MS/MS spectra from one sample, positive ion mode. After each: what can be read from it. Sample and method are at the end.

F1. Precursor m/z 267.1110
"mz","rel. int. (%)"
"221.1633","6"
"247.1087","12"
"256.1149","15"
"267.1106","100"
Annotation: Ion formula probably C11H20KN2O3+. Another ion of the same compound would help confirm this. RT = 213 s

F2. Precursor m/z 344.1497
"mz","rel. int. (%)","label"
"70.0646","10","C4H8N+"
"110.0710","19",""
"117.0329","13","C8H5O+"
"145.0284","43","C9H5O2+"
"149.0594","6","C9H9O2+"
"151.0760","10","C9H11O2+"
"177.0543","100","C10H9O3+ feruloyl acylium"
"178.0586","13",""
"178.1336","6",""
"215.0815","6",""
"223.1553","7",""
"229.1544","10",""
"251.1490","8",""
"344.1487","11","precursor"
Annotation: Likely n-feruloyl-3-methoxytyramine, COc1cc(C=CC(=O)NCCc2ccc(O)c(OC)c2)ccc1O (C19H21NO5, [M+H]+). Likely class: Cinnamic acids and derivatives. RT = 389 s.
Ranked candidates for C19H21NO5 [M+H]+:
89% n-feruloyl-3-methoxytyramine, COc1cc(C=CC(=O)NCCc2ccc(O)c(OC)c2)ccc1O
11% none of these

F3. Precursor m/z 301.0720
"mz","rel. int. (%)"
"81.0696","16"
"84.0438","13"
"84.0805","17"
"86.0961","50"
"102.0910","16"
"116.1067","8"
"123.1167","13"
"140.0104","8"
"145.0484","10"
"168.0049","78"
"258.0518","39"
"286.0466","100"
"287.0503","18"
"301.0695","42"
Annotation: Low-mass fragments fit 123.1167 C9H15+, 86.0961 C5H12N+, 84.0805 C5H10N+, 84.0438 C4H6NO+, 81.0696 C6H9+. Commonly read as 86.0961 (leucine or isoleucine immonium), 84.0805 (lysine or pipecolate immonium), though other structures fit. No formula scored well. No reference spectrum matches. RT = 450 s

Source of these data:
Species: Burkholderia
Instrument: impact
Genotype: hmgA variant
Medium: LB
Strain: Burkholderia cenocepacia J2315
Extract: ethyl acetate
Title: Burkholderia trimethoprim LB
Keywords: Burkholderia, Trimethoprim
Accession: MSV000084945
